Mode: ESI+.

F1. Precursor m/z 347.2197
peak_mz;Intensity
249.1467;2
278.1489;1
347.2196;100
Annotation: Best ion formula, uncertain: C19H32NaO4+. Eluted at 308 s.
Peak assignments: 249.1467: C13H22NaO3+ (C6H10O lost); 347.2196: precursor

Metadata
Organism: Zea mays with Bacillus subtilis
MS platform: Q-Exactive
Preparation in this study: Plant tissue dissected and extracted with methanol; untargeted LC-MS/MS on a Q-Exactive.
Treatment: Bacillus subtilis inoculation
Material: corn plant tissue
Extract: methanol
Title: Corn-Bacillus Interaction V
